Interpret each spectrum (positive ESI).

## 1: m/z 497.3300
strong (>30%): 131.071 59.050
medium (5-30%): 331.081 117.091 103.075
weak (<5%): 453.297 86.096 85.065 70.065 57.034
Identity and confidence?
Ion C24H49O10+, likely [M+H]+ of C24H48O10; structure open. Confidence 0.82. RT 4.6 min.
Assigned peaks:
  59.050 = C3H7O+
  103.075 = C5H11O2+
  117.091 = C6H13O2+
  131.071 = C6H11O3+
Structure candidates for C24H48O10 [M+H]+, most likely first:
  CC(O)COC(C)COC(C)COC(C)COC(C)COC(C)COC(C)COC(C)C(=O)O (in silico), p=0.18
  CC(O)COC(C)COC(C)COC(C)C(=O)OC(C)COC(C)COC(C)COC(C)CO, p=0.05
  CC(O)COC(C)COC(C)COC(C)COC(C)COC(C)COC(C)COCCC(=O)O, p=0.04
  none of these, p=0.73

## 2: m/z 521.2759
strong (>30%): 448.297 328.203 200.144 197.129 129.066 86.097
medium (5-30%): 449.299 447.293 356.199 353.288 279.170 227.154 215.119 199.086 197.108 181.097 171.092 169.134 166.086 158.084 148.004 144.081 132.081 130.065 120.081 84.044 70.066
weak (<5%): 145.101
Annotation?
Small ions: 171.092 C11H11N2+, 169.134 C9H17N2O+, 144.081 C10H10N+, 132.081 C9H10N+, 130.065 C9H8N+, 129.066 C5H9N2O2+, 120.081 C8H10N+, 86.097 C5H12N+, 84.044 C4H6NO+, 70.066 C4H8N+. RT 4.6 min.

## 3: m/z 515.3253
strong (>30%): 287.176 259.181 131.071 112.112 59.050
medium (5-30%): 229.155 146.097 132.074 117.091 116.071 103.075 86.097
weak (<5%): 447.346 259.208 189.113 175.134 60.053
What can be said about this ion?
Small ions: 146.097 C10H12N+, 131.071 C6H11O3+, 117.091 C6H13O2+, 116.071 C5H10NO2+, 112.112 C7H14N+, 103.075 C5H11O2+, 86.097 C5H12N+, 59.050 C3H7O+. RT 4.6 min.

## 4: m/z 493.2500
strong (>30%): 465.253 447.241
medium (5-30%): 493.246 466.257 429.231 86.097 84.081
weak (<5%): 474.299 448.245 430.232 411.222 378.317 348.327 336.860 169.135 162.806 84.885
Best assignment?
Small ions: 86.097 C5H12N+, 84.081 C5H10N+. RT 4.6 min.

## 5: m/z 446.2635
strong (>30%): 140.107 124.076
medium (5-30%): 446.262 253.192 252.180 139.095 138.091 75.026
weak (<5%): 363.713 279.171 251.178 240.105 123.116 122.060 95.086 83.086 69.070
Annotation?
Small ions: 140.107 C8H14NO+, 138.091 C8H12NO+, 124.076 C7H10NO+. RT 4.7 min.

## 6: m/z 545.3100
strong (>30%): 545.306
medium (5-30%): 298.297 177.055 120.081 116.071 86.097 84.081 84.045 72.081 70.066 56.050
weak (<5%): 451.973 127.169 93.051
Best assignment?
Small ions: 120.081 C8H10N+, 116.071 C5H10NO2+, 86.097 C5H12N+, 84.081 C5H10N+, 84.045 C4H6NO+, 72.081 C4H10N+, 70.066 C4H8N+, 56.050 C3H6N+. RT 4.7 min.

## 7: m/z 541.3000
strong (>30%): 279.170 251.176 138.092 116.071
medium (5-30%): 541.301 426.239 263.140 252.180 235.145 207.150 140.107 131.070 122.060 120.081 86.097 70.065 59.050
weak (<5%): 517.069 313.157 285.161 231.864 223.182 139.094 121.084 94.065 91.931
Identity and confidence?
Ion C29H41N4O6+, likely [M+H]+ of C29H40N4O6; structure open. Confidence 0.74. RT 4.7 min.
Assigned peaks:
  59.050 = C3H7O+
  70.065 = C4H8N+
  86.097 = C5H12N+
  116.071 = C5H10NO2+
  120.081 = C8H10N+
  122.060 = C7H8NO+
  131.070 = C6H11O3+
  138.092 = C8H12NO+
  140.107 = C8H14NO+
  207.150 = C12H19N2O+
  235.145 = C13H19N2O2+
  251.176 = C14H23N2O2+
  263.140 = C14H19N2O3+
  279.170 = C15H23N2O3+
  426.239 = C24H32N3O4+
  541.301 = precursor

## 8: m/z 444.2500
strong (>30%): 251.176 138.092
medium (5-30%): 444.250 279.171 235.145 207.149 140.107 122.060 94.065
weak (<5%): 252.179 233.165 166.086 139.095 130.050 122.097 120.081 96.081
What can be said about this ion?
Formula candidates: C24H34N3O5+, score 0.62. Top candidate: [M+H]+ of C24H33N3O5. Under C24H34N3O5+: peaks explained: 279.171 C15H23N2O3+, 251.176 C14H23N2O2+, 235.145 C13H19N2O2+, 207.149 C12H19N2O+, 140.107 C8H14NO+, 138.092 C8H12NO+, 122.060 C7H8NO+, 120.081 C8H10N+, 94.065 C6H8N+. RT 4.7 min.

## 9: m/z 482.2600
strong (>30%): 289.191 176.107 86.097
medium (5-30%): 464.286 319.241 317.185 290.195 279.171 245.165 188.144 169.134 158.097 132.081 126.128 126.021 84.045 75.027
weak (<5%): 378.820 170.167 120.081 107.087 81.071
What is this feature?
Tentative composition C21H40NO11+. This spectrum alone may not be enough to confirm it. RT 4.7 min.

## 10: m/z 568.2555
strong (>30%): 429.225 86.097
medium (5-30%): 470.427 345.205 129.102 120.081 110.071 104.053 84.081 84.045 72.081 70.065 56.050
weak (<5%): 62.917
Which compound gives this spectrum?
Small ions: 129.102 C6H13N2O+, 120.081 C8H10N+, 110.071 C5H8N3+, 86.097 C5H12N+, 84.081 C5H10N+, 84.045 C4H6NO+, 72.081 C4H10N+, 70.065 C4H8N+, 56.050 C3H6N+. RT 4.7 min.

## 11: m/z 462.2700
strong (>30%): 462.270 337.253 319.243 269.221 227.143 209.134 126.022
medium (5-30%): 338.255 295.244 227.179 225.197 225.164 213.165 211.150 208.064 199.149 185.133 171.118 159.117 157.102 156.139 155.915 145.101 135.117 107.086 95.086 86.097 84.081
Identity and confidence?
Tentative composition C26H40NO4S+. Confidence 0.64. RT 4.7 min.
Assigned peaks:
  84.081 = C5H10N+
  86.097 = C5H12N+
  95.086 = C7H11+
  107.086 = C8H11+
  126.022 = C2H8NO3S+
  135.117 = C10H15+
  145.101 = C11H13+
  156.139 = C9H18NO+
  157.102 = C12H13+
  159.117 = C12H15+
  171.118 = C13H15+
  185.133 = C14H17+
  199.149 = C15H19+
  208.064 = C7H14NO4S+
  209.134 = C16H17+
  213.165 = C16H21+
  225.164 = C17H21+
  227.143 = C16H19O+
  227.179 = C17H23+
  319.243 = C24H31+
  337.253 = C24H33O+
  462.270 = precursor

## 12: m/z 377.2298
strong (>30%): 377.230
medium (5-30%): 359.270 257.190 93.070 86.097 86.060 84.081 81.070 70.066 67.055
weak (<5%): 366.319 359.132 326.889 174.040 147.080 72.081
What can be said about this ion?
Small ions: 93.070 C7H9+, 86.097 C5H12N+, 86.060 C4H8NO+, 84.081 C5H10N+, 81.070 C6H9+, 72.081 C4H10N+, 70.066 C4H8N+, 67.055 C5H7+. RT 4.8 min.

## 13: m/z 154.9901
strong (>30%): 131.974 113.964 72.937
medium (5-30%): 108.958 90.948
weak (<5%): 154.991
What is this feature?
Reads as inorganic or metal-containing ion. Confidence 0.80. RT 4.8 min.

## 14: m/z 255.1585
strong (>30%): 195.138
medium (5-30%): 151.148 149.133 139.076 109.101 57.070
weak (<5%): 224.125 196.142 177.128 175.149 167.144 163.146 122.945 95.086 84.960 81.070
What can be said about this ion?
Ion C14H23O4+, likely [M+H]+ of C14H22O4; structure open. Confidence 0.88. RT 4.8 min.
Assigned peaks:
  57.070 = C4H9+
  95.086 = C7H11+
  109.101 = C8H13+
  139.076 = C8H11O2+
  149.133 = C11H17+
  151.148 = C11H19+
  167.144 = C11H19O+ (C3H4O3 lost)
  195.138 = C12H19O2+ (C2H4O2 lost)

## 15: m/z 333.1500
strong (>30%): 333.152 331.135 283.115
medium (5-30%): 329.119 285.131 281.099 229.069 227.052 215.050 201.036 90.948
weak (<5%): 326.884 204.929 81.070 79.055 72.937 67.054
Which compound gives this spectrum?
Small ions: 81.070 C6H9+, 79.055 C6H7+, 67.054 C5H7+. RT 4.8 min.

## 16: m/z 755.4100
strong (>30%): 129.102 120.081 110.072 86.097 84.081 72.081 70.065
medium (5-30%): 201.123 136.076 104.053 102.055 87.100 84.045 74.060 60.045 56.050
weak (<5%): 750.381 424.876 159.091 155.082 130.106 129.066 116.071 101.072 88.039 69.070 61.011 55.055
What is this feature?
Small ions: 136.076 C8H10NO+, 129.102 C6H13N2O+, 120.081 C8H10N+, 110.072 C5H8N3+, 102.055 C4H8NO2+, 86.097 C5H12N+, 84.081 C5H10N+, 84.045 C4H6NO+, 74.060 C3H8NO+, 72.081 C4H10N+, 70.065 C4H8N+, 60.045 C2H6NO+, 56.050 C3H6N+. RT 4.8 min.

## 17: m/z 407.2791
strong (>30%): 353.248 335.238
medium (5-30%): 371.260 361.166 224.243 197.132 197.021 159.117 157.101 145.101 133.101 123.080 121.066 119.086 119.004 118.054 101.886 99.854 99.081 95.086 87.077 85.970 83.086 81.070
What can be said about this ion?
Tentatively 7-Ketodeoxycholic acid, CC(CCC(=O)O)C1CCC2C3C(=O)CC4CC(O)CCC4(C)C3CC(O)C12C (C24H38O5, [M+H]+). Class: Steroids and steroid derivatives. Confidence 0.58. RT 4.9 min.
Assigned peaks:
  81.070 = C6H9+
  83.086 = C6H11+
  95.086 = C7H11+
  99.081 = C6H11O+
  119.086 = C9H11+
  121.066 = C8H9O+
  123.080 = C8H11O+
  133.101 = C10H13+
  145.101 = C11H13+
  157.101 = C12H13+
  159.117 = C12H15+
  335.238 = C24H31O+ (H8O4 lost)
  353.248 = C24H33O2+ (3 H2O lost)
  371.260 = C24H35O3+ (2 H2O lost)
Structure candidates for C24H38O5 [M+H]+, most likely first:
  7-Ketodeoxycholic acid, CC(CCC(=O)O)C1CCC2C3C(=O)CC4CC(O)CCC4(C)C3CC(O)C12C, p=0.58
  6beta,12alpha-Dihydroxy-3-oxo-5beta-cholan-24-oic Acid, CC(CCC(=O)O)C1CCC2C3CC(O)C4CC(=O)CCC4(C)C3CC(O)C12C, p=0.10
  CC(CCC(=O)O)C1CCC2C3C(O)CC4CC(O)CCC4(C)C3C(=O)CC12C, p=0.07
  CC(CCC(=O)O)C1CCC2C3C(O)C(=O)C4CC(O)CCC4(C)C3CCC12C, p=0.05
  none of these, p=0.20

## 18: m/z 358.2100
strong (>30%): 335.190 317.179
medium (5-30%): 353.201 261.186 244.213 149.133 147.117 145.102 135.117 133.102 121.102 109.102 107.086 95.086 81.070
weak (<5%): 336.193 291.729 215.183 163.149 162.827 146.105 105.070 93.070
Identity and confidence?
Small ions: 147.117 C11H15+, 145.102 C11H13+, 135.117 C10H15+, 121.102 C9H13+, 109.102 C8H13+, 107.086 C8H11+, 95.086 C7H11+, 81.070 C6H9+. RT 4.9 min.

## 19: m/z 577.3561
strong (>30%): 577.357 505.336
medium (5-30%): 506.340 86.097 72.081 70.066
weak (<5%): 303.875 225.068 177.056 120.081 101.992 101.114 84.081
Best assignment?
Small ions: 86.097 C5H12N+, 72.081 C4H10N+, 70.066 C4H8N+. RT 4.9 min.

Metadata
Organism or sample type: Mus musculus
Mass spectrometer: Q Exactive
Study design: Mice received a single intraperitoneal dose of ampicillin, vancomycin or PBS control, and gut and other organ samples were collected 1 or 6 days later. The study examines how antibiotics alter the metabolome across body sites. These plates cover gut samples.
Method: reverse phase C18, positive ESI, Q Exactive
Material: colon
Extract: methanol-water (1:1)
Title: ABX 3D Mouse Plates 1-16
Accession: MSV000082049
